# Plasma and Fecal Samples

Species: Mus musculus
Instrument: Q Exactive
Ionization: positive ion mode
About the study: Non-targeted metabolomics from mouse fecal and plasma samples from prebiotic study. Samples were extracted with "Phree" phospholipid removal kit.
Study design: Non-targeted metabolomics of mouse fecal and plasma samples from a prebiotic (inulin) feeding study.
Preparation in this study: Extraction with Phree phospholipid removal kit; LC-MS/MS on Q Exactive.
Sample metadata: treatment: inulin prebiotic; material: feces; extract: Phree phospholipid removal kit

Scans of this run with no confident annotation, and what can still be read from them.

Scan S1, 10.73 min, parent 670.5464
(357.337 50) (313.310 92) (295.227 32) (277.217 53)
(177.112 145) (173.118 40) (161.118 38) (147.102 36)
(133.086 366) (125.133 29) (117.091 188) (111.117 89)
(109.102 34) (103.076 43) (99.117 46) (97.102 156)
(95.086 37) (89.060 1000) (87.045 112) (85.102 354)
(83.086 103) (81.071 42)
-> Ion C35H76NO10+, likely [M+NH4]+ of C35H72O10; structure open. Likely class: Organooxygen compounds.
Possible structures for C35H72O10 [M+NH4]+ (probability): CCCCCCCCCCCCCCCCOCCOCCOCCOCCOCCOCCOCCOCCOCCOC (9%) | CCCCCCCCCCCCCCCCOCCOCCOCCOCCCOCCOCCOCCOCCOCCO (in silico) (3%) | none of these (88%)
Annotated peaks: 81.071 = C6H9+ | 83.086 = C6H11+ | 85.102 = C6H13+ | 87.045 = C4H7O2+ | 97.102 = C7H13+ | 99.117 = C7H15+ | 103.076 = C5H11O2+ | 111.117 = C8H15+ | 117.091 = C6H13O2+ | 277.217 = C18H29O2+ | 313.310 = C20H41O2+ | 357.337 = C22H45O3+

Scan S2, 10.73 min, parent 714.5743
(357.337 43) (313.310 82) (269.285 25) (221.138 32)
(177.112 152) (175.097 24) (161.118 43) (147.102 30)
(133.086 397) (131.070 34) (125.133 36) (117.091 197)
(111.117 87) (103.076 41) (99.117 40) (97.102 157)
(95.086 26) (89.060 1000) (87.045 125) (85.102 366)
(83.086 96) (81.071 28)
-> Tentatively CCCCCCCCCCCCCCCCCOCCOCCOCCOCCOCCOCCOCCOCCOCCOCCO or a related isomer (C37H76O11, [M+NH4]+). Likely class: Organooxygen compounds.
Annotated peaks: 83.086 = C6H11+ | 85.102 = C6H13+ | 87.045 = C4H7O2+ | 97.102 = C7H13+ | 99.117 = C7H15+ | 103.076 = C5H11O2+ | 111.117 = C8H15+ | 117.091 = C6H13O2+ | 161.118 = C8H17O3+ | 313.310 = C20H41O2+ | 357.337 = C22H45O3+

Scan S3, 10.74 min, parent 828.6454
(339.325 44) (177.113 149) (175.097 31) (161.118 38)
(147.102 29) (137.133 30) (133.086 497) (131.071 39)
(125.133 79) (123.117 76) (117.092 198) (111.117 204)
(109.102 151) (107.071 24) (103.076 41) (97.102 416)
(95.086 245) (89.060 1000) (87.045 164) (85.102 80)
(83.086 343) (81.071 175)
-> Tentative composition C43H90NO13+. Another ion of the same compound would help confirm this.
Annotated peaks: 81.071 = C6H9+ | 83.086 = C6H11+ | 85.102 = C6H13+ | 87.045 = C4H7O2+ | 89.060 = C4H9O2+ | 95.086 = C7H11+ | 97.102 = C7H13+ | 103.076 = C5H11O2+ | 109.102 = C8H13+ | 111.117 = C8H15+ | 117.092 = C6H13O2+ | 123.117 = C9H15+ | 125.133 = C9H17+ | 133.086 = C6H13O3+ | 177.113 = C8H17O4+ | 339.325 = C22H43O2+

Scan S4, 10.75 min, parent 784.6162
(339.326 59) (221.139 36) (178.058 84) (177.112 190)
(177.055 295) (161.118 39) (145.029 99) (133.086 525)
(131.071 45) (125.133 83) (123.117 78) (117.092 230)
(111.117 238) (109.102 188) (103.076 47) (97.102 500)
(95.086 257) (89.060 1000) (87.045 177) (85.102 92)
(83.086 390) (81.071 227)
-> Tentative composition C41H86NO12+. Another ion of the same compound would help confirm this.
Annotated peaks: 81.071 = C6H9+ | 83.086 = C6H11+ | 85.102 = C6H13+ | 87.045 = C4H7O2+ | 95.086 = C7H11+ | 97.102 = C7H13+ | 103.076 = C5H11O2+ | 109.102 = C8H13+ | 111.117 = C8H15+ | 117.092 = C6H13O2+ | 123.117 = C9H15+ | 125.133 = C9H17+ | 131.071 = C6H11O3+ | 145.029 = C9H5O2+ | 177.055 = C10H9O3+ | 339.326 = C22H43O2+

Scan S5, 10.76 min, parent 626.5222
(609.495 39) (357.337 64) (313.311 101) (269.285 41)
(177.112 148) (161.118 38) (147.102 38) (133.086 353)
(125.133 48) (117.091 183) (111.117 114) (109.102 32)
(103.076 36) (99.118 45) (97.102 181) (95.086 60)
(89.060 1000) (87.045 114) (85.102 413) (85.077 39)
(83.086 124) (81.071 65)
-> Tentatively CCCCCCCCCCCCCCCCCOCCOCCOCCOCCOCCOCCOCCOCCO or a related isomer (C33H68O9, [M+NH4]+). Likely class: Organooxygen compounds.
Possible structures for C33H68O9 [M+NH4]+ (probability): CCCCCCCCCCCCCCCCOCCOCCOCCOCCOCCOCCOCCOCCOC (10%) | CCCCCCCCCCCCCCCCCOCCOCCOCCOCCOCCOCCOCCOCCO (5%) | none of these (85%)
Annotated peaks: 81.071 = C6H9+ | 83.086 = C6H11+ | 85.102 = C6H13+ | 87.045 = C4H7O2+ | 95.086 = C7H11+ | 97.102 = C7H13+ | 99.118 = C7H15+ | 111.117 = C8H15+ | 117.091 = C6H13O2+ | 125.133 = C9H17+ | 269.285 = C18H37O+ | 313.311 = C20H41O2+

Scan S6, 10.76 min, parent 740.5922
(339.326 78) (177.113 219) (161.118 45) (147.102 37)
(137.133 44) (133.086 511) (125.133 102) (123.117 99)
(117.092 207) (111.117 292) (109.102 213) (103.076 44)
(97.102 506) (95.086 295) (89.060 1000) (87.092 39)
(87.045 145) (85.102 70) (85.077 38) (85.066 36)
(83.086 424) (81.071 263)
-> Tentative composition C39H82NO11+.
Annotated peaks: 81.071 = C6H9+ | 83.086 = C6H11+ | 85.102 = C6H13+ | 87.045 = C4H7O2+ | 95.086 = C7H11+ | 97.102 = C7H13+ | 103.076 = C5H11O2+ | 109.102 = C8H13+ | 111.117 = C8H15+ | 117.092 = C6H13O2+ | 123.117 = C9H15+ | 125.133 = C9H17+ | 137.133 = C10H17+ | 161.118 = C8H17O3+ | 339.326 = C22H43O2+

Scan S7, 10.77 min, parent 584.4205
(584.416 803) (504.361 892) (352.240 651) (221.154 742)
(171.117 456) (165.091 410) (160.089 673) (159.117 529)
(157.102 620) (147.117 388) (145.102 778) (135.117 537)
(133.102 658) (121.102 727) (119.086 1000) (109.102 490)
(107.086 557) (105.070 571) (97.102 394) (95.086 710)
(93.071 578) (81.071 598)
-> Fragments with one fitting formula: 171.117 C13H15+, 159.117 C12H15+, 157.102 C12H13+, 147.117 C11H15+, 145.102 C11H13+, 135.117 C10H15+, 133.102 C10H13+, 121.102 C9H13+, 119.086 C9H11+, 109.102 C8H13+, 107.086 C8H11+, 105.070 C8H9+, 97.102 C7H13+, 95.086 C7H11+, 93.071 C7H9+, 81.071 C6H9+. No confident formula. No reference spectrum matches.

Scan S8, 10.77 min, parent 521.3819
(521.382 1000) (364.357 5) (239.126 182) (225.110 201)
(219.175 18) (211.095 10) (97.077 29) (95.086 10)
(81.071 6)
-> Tentative composition C29H54NaO6+.
Annotated peaks: 95.086 = C7H11+ | 211.095 = C9H16NaO4+ | 219.175 = C15H23O+ | 225.110 = C10H18NaO4+ | 239.126 = C11H20NaO4+ | 521.382 = precursor
